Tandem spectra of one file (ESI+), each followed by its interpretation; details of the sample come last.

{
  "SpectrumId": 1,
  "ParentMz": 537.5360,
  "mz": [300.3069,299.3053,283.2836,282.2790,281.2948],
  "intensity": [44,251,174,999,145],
  "label": ["","C18H39N2O+","","C18H36NO+","C18H37N2+"]
}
[M+H]+ of C34H68N2O2; a weak lead is N-[2-(hexadecanoylamino)ethyl]hexadecanamide, CCCCCCCCCCCCCCCC(=O)NCCNC(=O)CCCCCCCCCCCCCCC or something close to it. Class: Fatty Acyls. Retention time: 12.0 min.
Structure candidates for C34H68N2O2 [M+H]+, most likely first: 68% N-[2-(hexadecanoylamino)ethyl]hexadecanamide, CCCCCCCCCCCCCCCC(=O)NCCNC(=O)CCCCCCCCCCCCCCC | 32% not listed

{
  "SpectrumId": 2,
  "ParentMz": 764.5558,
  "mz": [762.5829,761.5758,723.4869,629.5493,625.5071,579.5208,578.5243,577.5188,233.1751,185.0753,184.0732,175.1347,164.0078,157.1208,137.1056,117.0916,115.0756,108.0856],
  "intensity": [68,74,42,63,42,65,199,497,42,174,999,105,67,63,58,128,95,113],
  "label": ["","","","C41H73O4+","","","","C37H69O4+","C12H25O4+","","C5H15NO4P+","","","","","C6H13O2+","C6H11O2+",""]
}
Ion C44H79NO7P+, likely [M+H]+ of C44H78NO7P; structure open. Class: Glycerophospholipids. A better scan would help confirm this. Retention time: 10.1 min.

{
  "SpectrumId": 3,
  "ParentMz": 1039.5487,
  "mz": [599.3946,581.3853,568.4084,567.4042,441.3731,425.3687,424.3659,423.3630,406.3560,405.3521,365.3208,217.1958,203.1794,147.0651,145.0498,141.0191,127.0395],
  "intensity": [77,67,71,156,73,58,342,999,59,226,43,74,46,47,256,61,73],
  "label": ["C36H55O7+","C36H53O6+","","","C30H49O2+","","","C30H47O+","","C30H45+","C27H41+","C16H25+","C15H23+","C6H11O4+","C6H9O4+","C6H5O4+","C6H7O3+"]
}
[M+H]+ of C53H82O20; probably 3-Rha(1-2)Ara(1-2)GluA-22-DDMP Soyasaponenol B (NMR), CC1=C(O)C(=O)CC(OC2CC(C)(C)CC3C4=CCC5C6(C)CCC(OC7OC(C(=O)O)C(O)C(O)C7OC7OCC(O)C(O)C7OC7OC(C)C(O)C(O)C7O)C(C)(CO)C6CCC5(C)C4(C)CCC23C)O1 or a near isomer. Class: Organooxygen compounds. Retention time: 6.2 min.
Structure candidates for C53H82O20 [M+H]+, most likely first: 80% 3-Rha(1-2)Ara(1-2)GluA-22-DDMP Soyasaponenol B (NMR), CC1=C(O)C(=O)CC(OC2CC(C)(C)CC3C4=CCC5C6(C)CCC(OC7OC(C(=O)O)C(O)C(O)C7OC7OCC(O)C(O)C7OC7OC(C)C(O)C(O)C7O)C(C)(CO)C6CCC5(C)C4(C)CCC23C)O1 | 20% not listed

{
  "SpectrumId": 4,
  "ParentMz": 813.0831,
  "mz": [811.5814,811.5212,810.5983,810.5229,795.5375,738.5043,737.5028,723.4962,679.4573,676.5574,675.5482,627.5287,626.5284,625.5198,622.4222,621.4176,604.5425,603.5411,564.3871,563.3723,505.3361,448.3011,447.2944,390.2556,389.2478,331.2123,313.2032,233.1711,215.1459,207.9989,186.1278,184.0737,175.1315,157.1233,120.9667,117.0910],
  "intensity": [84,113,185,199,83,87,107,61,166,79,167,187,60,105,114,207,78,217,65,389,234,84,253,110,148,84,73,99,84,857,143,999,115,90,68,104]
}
By mass alone: 157.1233 C9H17O2+, 117.0910 C6H13O2+. Retention time: 10.3 min.

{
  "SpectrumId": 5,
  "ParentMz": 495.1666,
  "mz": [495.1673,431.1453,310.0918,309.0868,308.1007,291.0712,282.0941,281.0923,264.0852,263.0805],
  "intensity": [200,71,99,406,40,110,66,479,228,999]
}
Ion C28H23N4O5+, likely [M+H]+ of C28H22N4O5; structure open. Retention time: 5.7 min.

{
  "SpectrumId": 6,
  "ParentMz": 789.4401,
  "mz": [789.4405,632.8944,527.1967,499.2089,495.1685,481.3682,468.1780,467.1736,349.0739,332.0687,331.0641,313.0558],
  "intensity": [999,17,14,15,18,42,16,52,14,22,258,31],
  "label": ["precursor","","","","","","","C17H32NaO13+","C11H18NaO11+","","C11H16NaO10+","C13H13O9+"]
}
[M+Na]+ of C41H66O13; probably Soyasaponin IV, CC1(C)CC(O)C2(C)CCC3(C)C(=CCC4C5(C)CCC(OC6OC(C(=O)O)C(O)C(O)C6OC6OCC(O)C(O)C6O)C(C)(CO)C5CCC43C)C2C1 or a near isomer. Retention time: 6.0 min.
Structure candidates for C41H66O13 [M+Na]+, most likely first: 22% Soyasaponin IV, CC1(C)CC(O)C2(C)CCC3(C)C(=CCC4C5(C)CCC(OC6OC(C(=O)O)C(O)C(O)C6OC6OCC(O)C(O)C6O)C(C)(CO)C5CCC43C)C2C1 | 78% not listed

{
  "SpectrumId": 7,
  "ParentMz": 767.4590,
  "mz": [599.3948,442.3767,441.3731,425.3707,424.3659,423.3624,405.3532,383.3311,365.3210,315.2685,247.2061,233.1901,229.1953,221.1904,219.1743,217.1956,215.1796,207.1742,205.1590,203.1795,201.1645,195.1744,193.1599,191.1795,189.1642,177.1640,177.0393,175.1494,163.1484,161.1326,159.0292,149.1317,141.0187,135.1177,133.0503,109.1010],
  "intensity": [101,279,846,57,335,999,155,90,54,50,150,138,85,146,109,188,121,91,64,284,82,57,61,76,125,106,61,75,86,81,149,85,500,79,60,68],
  "label": ["C36H55O7+","","C30H49O2+","","","C30H47O+","C30H45+","C27H43O+","C27H41+","C22H35O+","C17H27O+","C16H25O+","C17H25+","C15H25O+","C15H23O+","C16H25+","C16H23+","C14H23O+","C14H21O+","C15H23+","C15H21+","C13H23O+","C13H21O+","C14H23+","C14H21+","C13H21+","C6H9O6+","C13H19+","C12H19+","C12H17+","C6H7O5+","","C6H5O4+","C10H15+","C5H9O4+","C8H13+"]
}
[M+H]+ of C41H66O13; probably Soyasaponin IV, CC1(C)CC(O)C2(C)CCC3(C)C(=CCC4C5(C)CCC(OC6OC(C(=O)O)C(O)C(O)C6OC6OCC(O)C(O)C6O)C(C)(CO)C5CCC43C)C2C1 or a near isomer. Retention time: 6.0 min.
Structure candidates for C41H66O13 [M+H]+, most likely first: 31% Soyasaponin IV, CC1(C)CC(O)C2(C)CCC3(C)C(=CCC4C5(C)CCC(OC6OC(C(=O)O)C(O)C(O)C6OC6OCC(O)C(O)C6O)C(C)(CO)C5CCC43C)C2C1 | 5% CC1(C)CC(O)C2(C)CCC3(C)C(=CCC4C5(C)CCC(OC6OC(C(=O)O)C(O)C(O)C6OC6OC(CO)C(O)C6O)C(C)(CO)C5CCC43C)C2C1 | 64% not listed

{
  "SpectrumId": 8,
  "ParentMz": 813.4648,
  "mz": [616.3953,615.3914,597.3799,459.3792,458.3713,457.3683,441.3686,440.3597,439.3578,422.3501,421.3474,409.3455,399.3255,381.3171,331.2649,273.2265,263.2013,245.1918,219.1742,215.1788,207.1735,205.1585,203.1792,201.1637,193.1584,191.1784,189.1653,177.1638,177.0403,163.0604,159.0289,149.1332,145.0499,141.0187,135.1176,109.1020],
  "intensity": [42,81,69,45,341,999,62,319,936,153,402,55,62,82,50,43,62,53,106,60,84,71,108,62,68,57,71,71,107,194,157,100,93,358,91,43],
  "label": ["","C36H55O8+","","","","C30H49O3+","","","C30H47O2+","","C30H45O+","C29H45O+","C27H43O2+","C27H41O+","C22H35O2+","","C17H27O2+","","C15H23O+","C16H23+","","C14H21O+","C15H23+","C15H21+","C13H21O+","","","C13H21+","C6H9O6+","C6H11O5+","C6H7O5+","C11H17+","C6H9O4+","C6H5O4+","C10H15+","C8H13+"]
}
[M+H]+ of C42H68O15; a weak lead is Kudzusaponin SA1, CC1(C)CC2C3=CCC4C5(C)CCC(OC6OC(C(=O)O)C(O)C(O)C6OC6OC(CO)C(O)C(O)C6O)C(C)(CO)C5CCC4(C)C3(C)CCC2(C)C(O)C1O or something close to it. Retention time: 5.5 min.
Structure candidates for C42H68O15 [M+H]+, most likely first: 35% Kudzusaponin SA1, CC1(C)CC2C3=CCC4C5(C)CCC(OC6OC(C(=O)O)C(O)C(O)C6OC6OC(CO)C(O)C(O)C6O)C(C)(CO)C5CCC4(C)C3(C)CCC2(C)C(O)C1O | 4% CC1(CO)CCC2(CO)C(O)CC3(C)C(=CCC4C5(C)CCC(OC6OC(C(=O)O)C(O)C(OC7OC(CO)C(O)C(O)C7O)C6O)C(C)(C)C5CCC43C)C2C1 | 4% CC1(CO)CC(O)C2(C)CCC3(C)C(=CCC4C5(C)CCC(OC6OC(C(=O)O)C(O)C(O)C6OC6OC(CO)C(O)C(O)C6O)C(C)(CO)C5CCC43C)C2C1 | 57% not listed

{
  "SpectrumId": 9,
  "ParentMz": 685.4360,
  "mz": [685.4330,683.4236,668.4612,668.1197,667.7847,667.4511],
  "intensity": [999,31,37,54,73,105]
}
Ion formula C42H63NaO4P+; adduct and structure open. Another ion of the same compound would help confirm this. Retention time: 11.8 min.

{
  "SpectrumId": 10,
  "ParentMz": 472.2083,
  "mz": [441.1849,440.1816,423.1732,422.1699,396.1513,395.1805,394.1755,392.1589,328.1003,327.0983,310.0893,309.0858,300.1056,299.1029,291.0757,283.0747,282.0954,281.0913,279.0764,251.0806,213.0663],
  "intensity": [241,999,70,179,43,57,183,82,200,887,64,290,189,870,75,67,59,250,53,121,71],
  "label": ["","C23H26N3O6+ (CH4O lost)","","C23H24N3O5+ (CH6O2 lost)","","","C22H24N3O4+ (C2H6O3 lost)","","","C17H15N2O5+","","C14H15NO7+•","","C16H15N2O4+","","","","C16H13N2O3+","C16H11N2O3+","","C12H9N2O2+"]
}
Ion C24H30N3O7+, likely [M+H]+ of C24H29N3O7; structure open. Retention time: 5.4 min.

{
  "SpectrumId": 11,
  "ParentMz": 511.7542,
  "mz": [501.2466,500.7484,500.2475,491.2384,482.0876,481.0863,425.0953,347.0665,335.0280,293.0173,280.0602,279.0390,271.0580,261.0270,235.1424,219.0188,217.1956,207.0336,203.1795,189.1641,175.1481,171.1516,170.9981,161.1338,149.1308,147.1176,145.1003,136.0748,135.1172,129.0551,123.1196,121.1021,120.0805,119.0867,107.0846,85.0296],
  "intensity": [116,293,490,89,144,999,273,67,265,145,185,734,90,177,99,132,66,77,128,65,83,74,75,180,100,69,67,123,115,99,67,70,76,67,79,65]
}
By mass alone: 147.1176 C11H15+, 135.1172 C10H15+, 129.0551 C6H9O3+, 120.0805 C8H10N+. Retention time: 5.8 min.

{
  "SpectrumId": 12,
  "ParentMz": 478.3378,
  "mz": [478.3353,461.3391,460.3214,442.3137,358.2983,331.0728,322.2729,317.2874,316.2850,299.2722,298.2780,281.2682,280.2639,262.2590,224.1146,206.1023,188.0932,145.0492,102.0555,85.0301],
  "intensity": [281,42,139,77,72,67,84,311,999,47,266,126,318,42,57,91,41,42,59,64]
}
Losses from the precursor: C6H10O5 to 316.2850. By mass alone: 102.0555 C4H8NO2+. Retention time: 5.8 min.

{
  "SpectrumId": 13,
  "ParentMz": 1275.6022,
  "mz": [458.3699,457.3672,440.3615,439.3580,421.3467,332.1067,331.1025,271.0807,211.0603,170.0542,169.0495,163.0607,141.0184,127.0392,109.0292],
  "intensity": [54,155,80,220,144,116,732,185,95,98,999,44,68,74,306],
  "label": ["","C30H49O3+","","C30H47O2+","C30H45O+","","C14H19O9+","C12H15O7+","C10H11O5+","","C8H9O4+","C6H11O5+","C6H5O4+","C6H7O3+","C6H5O2+"]
}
[M+H]+ of C61H94O28; probably Soyasaponin Af, CC(=O)OCC1OC(OC2C(O)COC(OC3C(O)C(C)(C)CC4C5=CCC6C7(C)CCC(OC8OC(C(=O)O)C(O)C(O)C8OC8OC(CO)C(O)C(O)C8O)C(C)(CO)C7CCC6(C)C5(C)CCC43C)C2O)C(OC(C)=O)C(OC(C)=O)C1OC(C)=O or a near isomer. Retention time: 5.6 min.
Structure candidates for C61H94O28 [M+H]+, most likely first: 78% Soyasaponin Af, CC(=O)OCC1OC(OC2C(O)COC(OC3C(O)C(C)(C)CC4C5=CCC6C7(C)CCC(OC8OC(C(=O)O)C(O)C(O)C8OC8OC(CO)C(O)C(O)C8O)C(C)(CO)C7CCC6(C)C5(C)CCC43C)C2O)C(OC(C)=O)C(OC(C)=O)C1OC(C)=O | 22% not listed

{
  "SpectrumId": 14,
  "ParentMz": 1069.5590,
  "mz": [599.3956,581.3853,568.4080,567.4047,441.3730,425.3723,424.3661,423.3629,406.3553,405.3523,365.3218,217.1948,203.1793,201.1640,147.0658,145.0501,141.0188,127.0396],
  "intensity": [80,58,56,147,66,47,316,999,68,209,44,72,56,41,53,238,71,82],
  "label": ["C36H55O7+","","","","C30H49O2+","","","C30H47O+","","C30H45+","C27H41+","C16H25+","C15H23+","C15H21+","C6H11O4+","C6H9O4+","C6H5O4+","C6H7O3+"]
}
[M+H]+ of C54H84O21; probably Soyasaponin bg, CC1=C(O)C(=O)CC(OC2CC(C)(C)CC3C4=CCC5C6(C)CCC(OC7OC(C(=O)O)C(O)C(O)C7OC7OC(CO)C(O)C(O)C7OC7OC(C)C(O)C(O)C7O)C(C)(CO)C6CCC5(C)C4(C)CCC23C)O1 or a near isomer. Retention time: 6.0 min.
Structure candidates for C54H84O21 [M+H]+, most likely first: 72% Soyasaponin bg, CC1=C(O)C(=O)CC(OC2CC(C)(C)CC3C4=CCC5C6(C)CCC(OC7OC(C(=O)O)C(O)C(O)C7OC7OC(CO)C(O)C(O)C7OC7OC(C)C(O)C(O)C7O)C(C)(CO)C6CCC5(C)C4(C)CCC23C)O1 | 28% not listed

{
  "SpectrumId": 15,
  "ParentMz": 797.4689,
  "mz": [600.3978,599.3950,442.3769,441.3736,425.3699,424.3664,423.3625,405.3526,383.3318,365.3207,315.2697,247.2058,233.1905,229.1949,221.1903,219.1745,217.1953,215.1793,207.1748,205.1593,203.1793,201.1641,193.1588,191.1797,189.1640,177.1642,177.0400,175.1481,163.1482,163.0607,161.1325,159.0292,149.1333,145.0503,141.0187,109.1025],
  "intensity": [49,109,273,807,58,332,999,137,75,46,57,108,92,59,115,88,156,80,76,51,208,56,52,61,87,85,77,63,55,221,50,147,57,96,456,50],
  "label": ["","C36H55O7+","","C30H49O2+","","","C30H47O+","C30H45+","C27H43O+","C27H41+","C22H35O+","C17H27O+","C16H25O+","C17H25+","C15H25O+","C15H23O+","C16H25+","C16H23+","C14H23O+","C14H21O+","C15H23+","C15H21+","C13H21O+","C14H23+","C14H21+","C13H21+","C6H9O6+","C13H19+","C12H19+","C6H11O5+","C12H17+","C6H7O5+","C11H17+","C6H9O4+","C6H5O4+",""]
}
[M+H]+ of C42H68O14; a weak lead is Soyasaponin III, CC1(C)CC(O)C2(C)CCC3(C)C(=CCC4C5(C)CCC(OC6OC(C(=O)O)C(O)C(O)C6OC6OC(CO)C(O)C(O)C6O)C(C)(CO)C5CCC43C)C2C1 or something close to it. Class: Prenol lipids. Retention time: 5.9 min.
Structure candidates for C42H68O14 [M+H]+, most likely first: 69% Soyasaponin III, CC1(C)CC(O)C2(C)CCC3(C)C(=CCC4C5(C)CCC(OC6OC(C(=O)O)C(O)C(O)C6OC6OC(CO)C(O)C(O)C6O)C(C)(CO)C5CCC43C)C2C1 | 7% CC1(C)CC2C3=CCC4C5(C)CCC(OC6OC(C(=O)O)C(O)C(O)C6OC6OC(CO)C(O)C(O)C6O)C(C)(CO)C5CCC4(C)C3(C)CCC2(C)CC1O | 24% not listed

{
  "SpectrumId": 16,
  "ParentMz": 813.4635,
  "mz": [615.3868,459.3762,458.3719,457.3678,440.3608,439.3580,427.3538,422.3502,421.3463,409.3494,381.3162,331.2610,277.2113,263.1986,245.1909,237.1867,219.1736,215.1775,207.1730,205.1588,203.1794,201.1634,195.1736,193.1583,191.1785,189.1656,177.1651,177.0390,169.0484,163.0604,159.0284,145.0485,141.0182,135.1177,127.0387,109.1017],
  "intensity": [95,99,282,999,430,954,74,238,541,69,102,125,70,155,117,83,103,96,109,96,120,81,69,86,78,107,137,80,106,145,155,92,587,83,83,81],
  "label": ["","","","C30H49O3+","","C30H47O2+","","","C30H45O+","","C27H41O+","","","","C17H25O+","","","","","C14H21O+","C15H23+","C15H21+","","C13H21O+","","","","C6H9O6+","","C6H11O5+","C6H7O5+","","C6H5O4+","C10H15+","C6H7O3+","C8H13+"]
}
[M+H]+ of C42H68O15; a weak lead is Kudzusaponin SA1, CC1(C)CC2C3=CCC4C5(C)CCC(OC6OC(C(=O)O)C(O)C(O)C6OC6OC(CO)C(O)C(O)C6O)C(C)(CO)C5CCC4(C)C3(C)CCC2(C)C(O)C1O or something close to it. Retention time: 5.6 min.
Structure candidates for C42H68O15 [M+H]+, most likely first: 35% Kudzusaponin SA1, CC1(C)CC2C3=CCC4C5(C)CCC(OC6OC(C(=O)O)C(O)C(O)C6OC6OC(CO)C(O)C(O)C6O)C(C)(CO)C5CCC4(C)C3(C)CCC2(C)C(O)C1O | 4% CC1(CO)CCC2(CO)C(O)CC3(C)C(=CCC4C5(C)CCC(OC6OC(C(=O)O)C(O)C(OC7OC(CO)C(O)C(O)C7O)C6O)C(C)(C)C5CCC43C)C2C1 | 4% CC1(CO)CC(O)C2(C)CCC3(C)C(=CCC4C5(C)CCC(OC6OC(C(=O)O)C(O)C(O)C6OC6OC(CO)C(O)C(O)C6O)C(C)(CO)C5CCC43C)C2C1 | 57% not listed

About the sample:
Source given for the study: food metagenome
Acquired on: maXis
Study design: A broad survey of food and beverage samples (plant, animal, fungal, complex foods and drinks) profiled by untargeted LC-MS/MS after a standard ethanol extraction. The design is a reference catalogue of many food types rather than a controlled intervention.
Extract: ethanol-water (19:1)
Material: Miso_fermented_soybean_paste
Method: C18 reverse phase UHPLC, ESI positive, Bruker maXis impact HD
Food category: food_source_plant
Setting: solid material, frozen
Project: GFOP - Food - Beverage - Data set 1
